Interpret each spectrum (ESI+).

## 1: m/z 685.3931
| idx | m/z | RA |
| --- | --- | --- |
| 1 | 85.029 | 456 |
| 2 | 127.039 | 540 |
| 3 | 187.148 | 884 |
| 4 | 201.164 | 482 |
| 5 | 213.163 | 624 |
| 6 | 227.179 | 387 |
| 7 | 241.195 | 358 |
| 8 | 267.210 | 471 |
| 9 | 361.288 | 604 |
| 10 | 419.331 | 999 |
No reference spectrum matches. Formula candidates: C39H57O10+ (100% of fragment height). If right, neutral C39H56O10, [M+H]+. If C39H57O10+: peaks explained: 419.331 C30H43O+, 361.288 C27H37+, 267.210 C20H27+, 241.195 C18H25+, 227.179 C17H23+, 213.163 C16H21+, 201.164 C15H21+, 187.148 C14H19+, 127.039 C6H7O3+, 85.029 C4H5O2+. Losses from the precursor: C12H20O10 to 361.288. Retention 6.5 min.

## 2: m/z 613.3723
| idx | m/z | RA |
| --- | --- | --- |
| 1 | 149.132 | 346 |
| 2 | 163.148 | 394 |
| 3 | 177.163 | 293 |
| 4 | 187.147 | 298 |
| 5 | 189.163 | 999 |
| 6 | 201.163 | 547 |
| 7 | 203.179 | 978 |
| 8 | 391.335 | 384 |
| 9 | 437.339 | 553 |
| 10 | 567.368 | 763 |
[M+H-2H2O]+ of C36H56O10; a weak lead is CC1(C)CCC2(C(=O)O)CCC3(C)C(=CCC4C5(C)CCC(OC6OC(C(=O)O)C(O)C(O)C6O)C(C)(CO)C5CCC43C)C2C1 or something close to it. Class: Prenol lipids. Confidence 0.51. Retention 6.5 min.
Peak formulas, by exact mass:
149.132 C11H17+
163.148 C12H19+
177.163 C13H21+
187.147 C14H19+
189.163 C14H21+
201.163 C15H21+
203.179 C15H23+
391.335 C29H43+
437.339 C30H45O2+
567.368 C35H51O6+ (CH2O2 lost)

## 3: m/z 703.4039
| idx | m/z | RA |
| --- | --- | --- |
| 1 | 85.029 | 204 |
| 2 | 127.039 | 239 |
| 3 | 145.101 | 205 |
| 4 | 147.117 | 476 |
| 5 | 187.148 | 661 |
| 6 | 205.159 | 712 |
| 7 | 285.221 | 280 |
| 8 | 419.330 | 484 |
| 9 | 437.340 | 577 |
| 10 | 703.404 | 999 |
Ion formula probably C39H59O11+. Confidence 0.81. Retention 6.5 min.
Peak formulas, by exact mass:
85.029 C4H5O2+
127.039 C6H7O3+
145.101 C11H13+
147.117 C11H15+
187.148 C14H19+
205.159 C14H21O+
285.221 C20H29O+
419.330 C30H43O+
437.340 C30H45O2+
703.404 precursor

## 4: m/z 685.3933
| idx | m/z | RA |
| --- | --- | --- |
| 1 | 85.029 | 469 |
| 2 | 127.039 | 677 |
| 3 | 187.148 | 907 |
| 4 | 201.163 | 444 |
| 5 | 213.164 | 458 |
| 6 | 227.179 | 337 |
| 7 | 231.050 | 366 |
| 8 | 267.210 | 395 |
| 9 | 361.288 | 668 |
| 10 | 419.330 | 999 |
Ion formula probably C37H58NaO10+. Another ion of the same compound would help confirm this. Confidence 0.56. Retention 6.3 min.
Peak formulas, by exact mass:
85.029 C4H5O2+
127.039 C6H7O3+
187.148 C14H19+
201.163 C15H21+
213.164 C16H21+
227.179 C17H23+
231.050 C9H11O7+
267.210 C20H27+
361.288 C27H37+
419.330 C30H43O+

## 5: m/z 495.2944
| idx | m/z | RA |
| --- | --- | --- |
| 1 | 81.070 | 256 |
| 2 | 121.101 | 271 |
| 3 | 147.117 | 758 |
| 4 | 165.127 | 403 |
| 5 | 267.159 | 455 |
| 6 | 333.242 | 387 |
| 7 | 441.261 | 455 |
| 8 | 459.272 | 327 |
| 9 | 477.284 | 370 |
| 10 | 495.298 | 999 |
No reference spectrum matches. No confident formula. Losses from the precursor: H2O to 477.284, C6H10O5 to 333.242. Low-mass fragments fit 165.127 C11H17O+, 147.117 C11H15+, 81.070 C6H9+. Retention 6.3 min.

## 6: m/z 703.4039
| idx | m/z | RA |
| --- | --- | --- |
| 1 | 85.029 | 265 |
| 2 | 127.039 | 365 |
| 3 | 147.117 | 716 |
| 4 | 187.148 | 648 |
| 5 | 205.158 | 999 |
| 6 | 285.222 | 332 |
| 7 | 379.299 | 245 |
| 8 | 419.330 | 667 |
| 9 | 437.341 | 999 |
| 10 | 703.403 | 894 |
Ion formula probably C39H59O11+. Confidence 0.81. Retention 6.4 min.
Peak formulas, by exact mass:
85.029 C4H5O2+
127.039 C6H7O3+
147.117 C11H15+
187.148 C14H19+
205.158 C14H21O+
285.222 C20H29O+
379.299 C27H39O+
419.330 C30H43O+
437.341 C30H45O2+
703.403 precursor

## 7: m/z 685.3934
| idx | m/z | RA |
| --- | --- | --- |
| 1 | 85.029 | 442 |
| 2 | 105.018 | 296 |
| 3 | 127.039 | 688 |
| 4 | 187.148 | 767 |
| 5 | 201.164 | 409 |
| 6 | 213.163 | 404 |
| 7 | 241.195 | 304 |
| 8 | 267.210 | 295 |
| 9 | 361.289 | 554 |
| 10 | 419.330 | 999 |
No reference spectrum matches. Formula candidates: C39H57O10+ (100% of fragment height). If right, neutral C39H56O10, [M+H]+. If C39H57O10+: assigned ions: 419.330 C30H43O+, 361.289 C27H37+, 267.210 C20H27+, 241.195 C18H25+, 213.163 C16H21+, 201.164 C15H21+, 187.148 C14H19+, 127.039 C6H7O3+, 105.018 C3H5O4+, 85.029 C4H5O2+. Losses from the precursor: C12H20O10 to 361.289. Retention 6.3 min.

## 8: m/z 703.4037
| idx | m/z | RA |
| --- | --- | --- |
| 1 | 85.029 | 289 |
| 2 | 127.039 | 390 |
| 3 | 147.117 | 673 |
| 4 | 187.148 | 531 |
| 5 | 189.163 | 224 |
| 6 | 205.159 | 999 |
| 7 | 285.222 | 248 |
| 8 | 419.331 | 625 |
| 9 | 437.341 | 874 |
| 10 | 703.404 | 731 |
Ion formula probably C39H59O11+. Confidence 0.81. Retention 6.4 min.
Peak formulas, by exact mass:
85.029 C4H5O2+
127.039 C6H7O3+
147.117 C11H15+
187.148 C14H19+
189.163 C14H21+
205.159 C14H21O+
285.222 C20H29O+
419.331 C30H43O+
437.341 C30H45O2+
703.404 precursor

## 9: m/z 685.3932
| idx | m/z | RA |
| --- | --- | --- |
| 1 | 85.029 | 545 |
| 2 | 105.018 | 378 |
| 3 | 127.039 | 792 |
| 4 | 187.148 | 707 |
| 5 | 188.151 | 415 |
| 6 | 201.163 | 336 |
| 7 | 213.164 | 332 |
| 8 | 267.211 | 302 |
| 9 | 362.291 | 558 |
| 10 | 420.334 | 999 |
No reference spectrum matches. No confident formula. Low-mass fragments fit 127.039 C6H7O3+, 105.018 C3H5O4+, 85.029 C4H5O2+. Retention 6.4 min.

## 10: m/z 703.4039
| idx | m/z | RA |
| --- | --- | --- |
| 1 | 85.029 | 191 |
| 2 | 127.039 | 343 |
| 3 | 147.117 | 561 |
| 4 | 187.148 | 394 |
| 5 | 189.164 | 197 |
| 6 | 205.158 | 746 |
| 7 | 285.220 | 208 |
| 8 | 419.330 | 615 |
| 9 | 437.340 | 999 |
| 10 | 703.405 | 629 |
Ion formula probably C39H59O11+. Confidence 0.81. Retention 6.3 min.
Peak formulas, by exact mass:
85.029 C4H5O2+
127.039 C6H7O3+
147.117 C11H15+
187.148 C14H19+
189.164 C14H21+
205.158 C14H21O+
285.220 C20H29O+
419.330 C30H43O+
437.340 C30H45O2+
703.405 precursor

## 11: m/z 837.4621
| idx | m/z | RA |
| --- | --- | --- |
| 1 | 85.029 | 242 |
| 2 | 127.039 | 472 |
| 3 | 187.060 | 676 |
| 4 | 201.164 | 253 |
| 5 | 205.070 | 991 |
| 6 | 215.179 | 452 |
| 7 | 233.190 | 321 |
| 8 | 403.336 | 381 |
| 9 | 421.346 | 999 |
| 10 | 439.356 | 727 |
C44H69O15+; most likely C44H68O15 as [M+H]+. No structure assigned. Confidence 0.76. Retention 6.4 min.
Peak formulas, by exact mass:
85.029 C4H5O2+
127.039 C6H7O3+
187.060 C8H11O5+
201.164 C15H21+
205.070 C8H13O6+
215.179 C16H23+
233.190 C16H25O+
403.336 C30H43+
421.346 C30H45O+
439.356 C30H47O2+

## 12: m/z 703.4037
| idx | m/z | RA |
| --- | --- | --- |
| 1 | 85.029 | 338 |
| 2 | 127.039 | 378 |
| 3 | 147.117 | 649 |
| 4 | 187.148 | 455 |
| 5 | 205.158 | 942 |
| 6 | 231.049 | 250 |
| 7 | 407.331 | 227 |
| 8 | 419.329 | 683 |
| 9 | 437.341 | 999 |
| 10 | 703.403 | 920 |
Ion formula probably C39H59O11+. Confidence 0.81. Retention 6.3 min.
Peak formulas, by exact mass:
85.029 C4H5O2+
127.039 C6H7O3+
147.117 C11H15+
187.148 C14H19+
205.158 C14H21O+
231.049 C9H11O7+
407.331 C29H43O+
419.329 C30H43O+
437.341 C30H45O2+
703.403 precursor

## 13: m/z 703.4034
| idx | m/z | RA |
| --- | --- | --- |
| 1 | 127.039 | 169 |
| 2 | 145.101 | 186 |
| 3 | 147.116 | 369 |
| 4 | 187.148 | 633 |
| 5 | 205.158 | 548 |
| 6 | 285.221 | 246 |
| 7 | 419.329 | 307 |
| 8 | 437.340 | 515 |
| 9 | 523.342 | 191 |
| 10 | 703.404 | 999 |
Ion formula probably C39H59O11+. Confidence 0.81. Retention 6.5 min.
Peak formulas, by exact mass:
127.039 C6H7O3+
145.101 C11H13+
147.116 C11H15+
187.148 C14H19+
205.158 C14H21O+
285.221 C20H29O+
419.329 C30H43O+
437.340 C30H45O2+
523.342 C33H47O5+
703.404 precursor

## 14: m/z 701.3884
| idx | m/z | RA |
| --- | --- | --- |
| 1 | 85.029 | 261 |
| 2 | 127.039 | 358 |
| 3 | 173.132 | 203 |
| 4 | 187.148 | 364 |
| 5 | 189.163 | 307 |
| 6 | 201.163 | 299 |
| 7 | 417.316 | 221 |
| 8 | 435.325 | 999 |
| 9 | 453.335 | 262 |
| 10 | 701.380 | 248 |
Ion formula probably C39H57O11+. Confidence 0.90. Retention 6.3 min.
Peak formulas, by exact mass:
85.029 C4H5O2+
127.039 C6H7O3+
173.132 C13H17+
187.148 C14H19+
189.163 C14H21+
201.163 C15H21+
417.316 C30H41O+
435.325 C30H43O2+
453.335 C30H45O3+

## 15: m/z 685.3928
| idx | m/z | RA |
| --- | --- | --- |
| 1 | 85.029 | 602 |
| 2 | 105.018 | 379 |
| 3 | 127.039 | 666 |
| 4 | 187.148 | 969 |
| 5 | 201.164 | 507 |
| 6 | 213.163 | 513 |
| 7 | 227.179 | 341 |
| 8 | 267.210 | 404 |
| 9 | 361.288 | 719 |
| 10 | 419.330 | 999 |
Ion formula probably C37H58NaO10+. Another ion of the same compound would help confirm this. Confidence 0.64. Retention 6.4 min.
Peak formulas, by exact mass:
85.029 C4H5O2+
105.018 C3H5O4+
127.039 C6H7O3+
187.148 C14H19+
201.164 C15H21+
213.163 C16H21+
227.179 C17H23+
267.210 C20H27+
361.288 C27H37+
419.330 C30H43O+

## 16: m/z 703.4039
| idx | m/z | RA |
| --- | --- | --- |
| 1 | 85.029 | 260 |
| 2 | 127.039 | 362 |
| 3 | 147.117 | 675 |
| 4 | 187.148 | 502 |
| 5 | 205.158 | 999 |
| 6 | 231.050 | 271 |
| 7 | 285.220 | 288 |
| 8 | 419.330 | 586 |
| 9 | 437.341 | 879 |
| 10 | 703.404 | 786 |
Ion formula probably C39H59O11+. Confidence 0.81. Retention 6.4 min.
Peak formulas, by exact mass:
85.029 C4H5O2+
127.039 C6H7O3+
147.117 C11H15+
187.148 C14H19+
205.158 C14H21O+
231.050 C9H11O7+
285.220 C20H29O+
419.330 C30H43O+
437.341 C30H45O2+
703.404 precursor

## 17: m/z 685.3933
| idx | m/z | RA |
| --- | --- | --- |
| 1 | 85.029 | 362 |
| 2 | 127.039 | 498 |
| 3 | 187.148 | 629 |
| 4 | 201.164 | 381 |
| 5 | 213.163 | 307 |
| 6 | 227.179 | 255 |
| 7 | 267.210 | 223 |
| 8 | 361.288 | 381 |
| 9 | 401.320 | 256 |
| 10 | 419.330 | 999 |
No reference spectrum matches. Formula candidates: C39H57O10+ (100% of fragment height). If right, neutral C39H56O10, [M+H]+. If C39H57O10+: fragments: 419.330 C30H43O+, 401.320 C30H41+, 361.288 C27H37+, 267.210 C20H27+, 227.179 C17H23+, 213.163 C16H21+, 201.164 C15H21+, 187.148 C14H19+, 127.039 C6H7O3+, 85.029 C4H5O2+. Losses from the precursor: C12H20O10 to 361.288. Retention 6.3 min.

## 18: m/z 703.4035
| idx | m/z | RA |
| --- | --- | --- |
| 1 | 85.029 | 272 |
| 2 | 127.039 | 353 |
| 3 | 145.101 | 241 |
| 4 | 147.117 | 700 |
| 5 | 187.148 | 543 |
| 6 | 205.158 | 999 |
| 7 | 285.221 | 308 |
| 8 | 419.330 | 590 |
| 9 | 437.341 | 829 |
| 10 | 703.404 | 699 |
Ion formula probably C39H59O11+. Confidence 0.81. Retention 6.4 min.
Peak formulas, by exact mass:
85.029 C4H5O2+
127.039 C6H7O3+
145.101 C11H13+
147.117 C11H15+
187.148 C14H19+
205.158 C14H21O+
285.221 C20H29O+
419.330 C30H43O+
437.341 C30H45O2+
703.404 precursor

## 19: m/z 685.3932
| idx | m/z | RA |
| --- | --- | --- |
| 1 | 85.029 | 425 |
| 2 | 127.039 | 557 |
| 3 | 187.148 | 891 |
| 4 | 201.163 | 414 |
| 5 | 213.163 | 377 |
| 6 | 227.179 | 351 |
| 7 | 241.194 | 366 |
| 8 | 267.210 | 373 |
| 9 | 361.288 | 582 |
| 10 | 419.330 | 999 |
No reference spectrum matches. Formula candidates: C39H57O10+ (100% of fragment height). If right, neutral C39H56O10, [M+H]+. If C39H57O10+: fragment formulas: 419.330 C30H43O+, 361.288 C27H37+, 267.210 C20H27+, 241.194 C18H25+, 227.179 C17H23+, 213.163 C16H21+, 201.163 C15H21+, 187.148 C14H19+, 127.039 C6H7O3+, 85.029 C4H5O2+. Losses from the precursor: C12H20O10 to 361.288. Retention 6.4 min.

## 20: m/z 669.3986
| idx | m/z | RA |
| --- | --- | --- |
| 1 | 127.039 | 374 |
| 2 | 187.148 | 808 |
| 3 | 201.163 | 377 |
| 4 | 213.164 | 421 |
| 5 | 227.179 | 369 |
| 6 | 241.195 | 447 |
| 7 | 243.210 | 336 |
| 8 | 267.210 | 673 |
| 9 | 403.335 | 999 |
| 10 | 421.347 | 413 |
Ion formula probably C39H57O9+. Confidence 0.77. Retention 6.3 min.
Peak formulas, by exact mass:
127.039 C6H7O3+
187.148 C14H19+
201.163 C15H21+
213.164 C16H21+
227.179 C17H23+
241.195 C18H25+
243.210 C18H27+
267.210 C20H27+
403.335 C30H43+
421.347 C30H45O+

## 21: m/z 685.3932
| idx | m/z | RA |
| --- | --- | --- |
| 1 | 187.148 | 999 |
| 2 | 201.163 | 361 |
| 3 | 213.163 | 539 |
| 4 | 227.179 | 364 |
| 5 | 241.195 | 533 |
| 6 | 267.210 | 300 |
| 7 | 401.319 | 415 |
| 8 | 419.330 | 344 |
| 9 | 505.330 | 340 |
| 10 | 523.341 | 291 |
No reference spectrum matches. Formula candidates: C39H57O10+ (100% of fragment height). If right, neutral C39H56O10, [M+H]+. If C39H57O10+: fragment formulas: 523.341 C33H47O5+, 505.330 C33H45O4+, 419.330 C30H43O+, 401.319 C30H41+, 267.210 C20H27+, 241.195 C18H25+, 227.179 C17H23+, 213.163 C16H21+, 201.163 C15H21+, 187.148 C14H19+. Losses from the precursor: C6H10O5 to 523.341, C6H12O6 to 505.330. Retention 6.5 min.

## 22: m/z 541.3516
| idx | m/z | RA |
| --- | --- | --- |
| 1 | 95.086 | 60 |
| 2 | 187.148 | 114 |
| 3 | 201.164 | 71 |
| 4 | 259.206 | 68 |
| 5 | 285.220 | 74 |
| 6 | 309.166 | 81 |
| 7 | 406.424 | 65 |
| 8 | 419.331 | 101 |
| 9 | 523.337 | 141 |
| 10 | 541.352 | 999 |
Ion formula C33H49O6+; adduct and structure open. This scan alone may not settle the call. Confidence 0.97. Retention 6.5 min.
Peak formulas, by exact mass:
95.086 C7H11+
187.148 C14H19+
201.164 C15H21+
259.206 C18H27O+
285.220 C20H29O+
419.331 C30H43O+
541.352 precursor

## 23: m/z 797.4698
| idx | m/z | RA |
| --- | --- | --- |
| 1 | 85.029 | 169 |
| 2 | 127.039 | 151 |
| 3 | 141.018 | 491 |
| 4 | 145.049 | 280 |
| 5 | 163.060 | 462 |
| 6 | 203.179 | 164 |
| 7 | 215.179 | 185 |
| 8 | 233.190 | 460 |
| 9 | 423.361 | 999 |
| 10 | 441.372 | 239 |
[M+H]+ of C42H68O14; a weak lead is Soyasaponin III, CC1(C)CC(O)C2(C)CCC3(C)C(=CCC4C5(C)CCC(OC6OC(C(=O)O)C(O)C(O)C6OC6OC(CO)C(O)C(O)C6O)C(C)(CO)C5CCC43C)C2C1 or something close to it. Confidence 0.50. Retention 6.4 min.
Peak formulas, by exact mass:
85.029 C4H5O2+
127.039 C6H7O3+
141.018 C6H5O4+
145.049 C6H9O4+
163.060 C6H11O5+
203.179 C15H23+
215.179 C16H23+
233.190 C16H25O+
423.361 C30H47O+
441.372 C30H49O2+

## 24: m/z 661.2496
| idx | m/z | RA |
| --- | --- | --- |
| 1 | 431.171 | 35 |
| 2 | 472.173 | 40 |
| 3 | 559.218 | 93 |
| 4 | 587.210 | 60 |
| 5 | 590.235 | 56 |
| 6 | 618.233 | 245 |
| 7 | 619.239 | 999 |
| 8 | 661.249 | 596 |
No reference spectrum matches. Formula candidates: C33H41O14+ (92% of fragment height). Losses from the precursor: C2H2O to 619.239. Retention 6.4 min.

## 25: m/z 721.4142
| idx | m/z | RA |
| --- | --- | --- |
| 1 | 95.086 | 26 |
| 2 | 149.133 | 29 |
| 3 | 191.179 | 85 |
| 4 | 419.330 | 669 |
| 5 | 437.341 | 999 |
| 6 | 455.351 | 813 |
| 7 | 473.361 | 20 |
C39H61O12+; most likely C39H60O12 as [M+H]+. No structure assigned. Class: Prenol lipids. Confidence 0.88. Retention 6.4 min.
Peak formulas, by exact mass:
191.179 C14H23+
419.330 C30H43O+
437.341 C30H45O2+
455.351 C30H47O3+

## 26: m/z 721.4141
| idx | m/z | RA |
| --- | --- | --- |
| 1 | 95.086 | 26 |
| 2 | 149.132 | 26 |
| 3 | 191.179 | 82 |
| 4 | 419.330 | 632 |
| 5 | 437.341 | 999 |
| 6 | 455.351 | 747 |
C39H61O12+; most likely C39H60O12 as [M+H]+. No structure assigned. Class: Prenol lipids. Confidence 0.88. Retention 6.3 min.
Peak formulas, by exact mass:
191.179 C14H23+
419.330 C30H43O+
437.341 C30H45O2+
455.351 C30H47O3+

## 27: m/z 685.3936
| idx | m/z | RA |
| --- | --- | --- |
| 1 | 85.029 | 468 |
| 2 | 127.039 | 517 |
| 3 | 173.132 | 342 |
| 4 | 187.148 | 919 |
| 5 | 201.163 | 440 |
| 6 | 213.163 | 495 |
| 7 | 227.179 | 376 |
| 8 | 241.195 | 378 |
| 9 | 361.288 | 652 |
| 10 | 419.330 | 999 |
Ion formula probably C37H58NaO10+. Another ion of the same compound would help confirm this. Confidence 0.62. Retention 6.4 min.
Peak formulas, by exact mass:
85.029 C4H5O2+
127.039 C6H7O3+
173.132 C13H17+
187.148 C14H19+
201.163 C15H21+
213.163 C16H21+
227.179 C17H23+
241.195 C18H25+
361.288 C27H37+

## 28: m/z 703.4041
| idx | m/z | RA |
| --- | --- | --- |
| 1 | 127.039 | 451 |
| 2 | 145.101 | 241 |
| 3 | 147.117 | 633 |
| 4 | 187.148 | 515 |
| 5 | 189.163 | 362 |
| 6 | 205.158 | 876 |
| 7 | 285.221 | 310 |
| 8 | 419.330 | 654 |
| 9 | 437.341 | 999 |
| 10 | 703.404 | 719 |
Ion formula probably C39H59O11+. Confidence 0.81. Retention 6.4 min.
Peak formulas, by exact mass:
127.039 C6H7O3+
145.101 C11H13+
147.117 C11H15+
187.148 C14H19+
189.163 C14H21+
205.158 C14H21O+
285.221 C20H29O+
419.330 C30H43O+
437.341 C30H45O2+
703.404 precursor

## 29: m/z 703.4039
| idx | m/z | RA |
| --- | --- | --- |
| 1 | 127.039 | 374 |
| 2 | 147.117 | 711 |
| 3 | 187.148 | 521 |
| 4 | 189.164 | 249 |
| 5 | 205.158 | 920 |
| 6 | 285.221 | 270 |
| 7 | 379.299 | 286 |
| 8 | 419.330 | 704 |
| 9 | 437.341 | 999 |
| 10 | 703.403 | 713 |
Ion formula probably C39H59O11+. Confidence 0.81. Retention 6.3 min.
Peak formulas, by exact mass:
127.039 C6H7O3+
147.117 C11H15+
187.148 C14H19+
189.164 C14H21+
205.158 C14H21O+
285.221 C20H29O+
379.299 C27H39O+
419.330 C30H43O+
437.341 C30H45O2+
703.403 precursor

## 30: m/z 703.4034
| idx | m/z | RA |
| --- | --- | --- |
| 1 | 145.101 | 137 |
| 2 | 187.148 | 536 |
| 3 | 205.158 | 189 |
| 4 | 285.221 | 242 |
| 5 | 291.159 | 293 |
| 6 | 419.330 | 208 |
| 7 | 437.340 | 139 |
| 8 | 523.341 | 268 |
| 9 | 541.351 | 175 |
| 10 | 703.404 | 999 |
Ion formula probably C39H59O11+. This scan alone may not settle the call. Confidence 0.79. Retention 6.5 min.
Peak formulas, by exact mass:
145.101 C11H13+
187.148 C14H19+
205.158 C14H21O+
285.221 C20H29O+
291.159 C17H23O4+
419.330 C30H43O+
437.340 C30H45O2+
523.341 C33H47O5+
541.351 C33H49O6+
703.404 precursor

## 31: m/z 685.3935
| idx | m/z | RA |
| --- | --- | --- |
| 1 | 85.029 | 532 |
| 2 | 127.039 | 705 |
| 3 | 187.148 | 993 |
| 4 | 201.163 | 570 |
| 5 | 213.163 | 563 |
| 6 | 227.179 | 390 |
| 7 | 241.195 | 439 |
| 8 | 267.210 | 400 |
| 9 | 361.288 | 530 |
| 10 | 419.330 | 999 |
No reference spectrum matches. Formula candidates: C39H57O10+ (100% of fragment height). If right, neutral C39H56O10, [M+H]+. If C39H57O10+: main product ions: 419.330 C30H43O+, 361.288 C27H37+, 267.210 C20H27+, 241.195 C18H25+, 227.179 C17H23+, 213.163 C16H21+, 201.163 C15H21+, 187.148 C14H19+, 127.039 C6H7O3+, 85.029 C4H5O2+. Losses from the precursor: C12H20O10 to 361.288. Retention 6.5 min.

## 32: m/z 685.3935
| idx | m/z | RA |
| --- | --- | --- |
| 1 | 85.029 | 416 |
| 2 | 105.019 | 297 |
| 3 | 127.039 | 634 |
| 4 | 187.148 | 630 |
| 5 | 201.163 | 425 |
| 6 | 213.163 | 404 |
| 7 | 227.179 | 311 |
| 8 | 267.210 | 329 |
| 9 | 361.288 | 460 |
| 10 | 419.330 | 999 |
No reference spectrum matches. Formula candidates: C39H57O10+ (100% of fragment height). If right, neutral C39H56O10, [M+H]+. If C39H57O10+: peaks explained: 419.330 C30H43O+, 361.288 C27H37+, 267.210 C20H27+, 227.179 C17H23+, 213.163 C16H21+, 201.163 C15H21+, 187.148 C14H19+, 127.039 C6H7O3+, 105.019 C3H5O4+, 85.029 C4H5O2+. Losses from the precursor: C12H20O10 to 361.288. Retention 6.4 min.

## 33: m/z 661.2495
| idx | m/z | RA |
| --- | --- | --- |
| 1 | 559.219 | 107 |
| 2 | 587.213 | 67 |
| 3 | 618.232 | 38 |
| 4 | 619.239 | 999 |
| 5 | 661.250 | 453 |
Ion formula probably C33H41O14+. This scan alone may not settle the call. Confidence 0.53. Retention 6.4 min.
Peak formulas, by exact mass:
559.219 C29H35O11+
587.213 C30H35O12+ (C3H6O2 lost)
619.239 C31H39O13+ (C2H2O lost)
661.250 precursor

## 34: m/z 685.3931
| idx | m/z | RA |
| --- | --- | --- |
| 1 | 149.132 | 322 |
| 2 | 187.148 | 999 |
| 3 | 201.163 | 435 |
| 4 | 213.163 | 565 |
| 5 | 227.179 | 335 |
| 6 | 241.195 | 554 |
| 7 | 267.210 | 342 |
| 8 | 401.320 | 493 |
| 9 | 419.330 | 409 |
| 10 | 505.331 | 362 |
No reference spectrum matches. Formula candidates: C39H57O10+ (100% of fragment height). If right, neutral C39H56O10, [M+H]+. If C39H57O10+: fragments: 505.331 C33H45O4+, 419.330 C30H43O+, 401.320 C30H41+, 267.210 C20H27+, 241.195 C18H25+, 227.179 C17H23+, 213.163 C16H21+, 201.163 C15H21+, 187.148 C14H19+, 149.132 C11H17+. Losses from the precursor: C6H12O6 to 505.331. Retention 6.5 min.

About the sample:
Species: Cladrastis kentukea
MS platform: Orbitrap Fusion
Run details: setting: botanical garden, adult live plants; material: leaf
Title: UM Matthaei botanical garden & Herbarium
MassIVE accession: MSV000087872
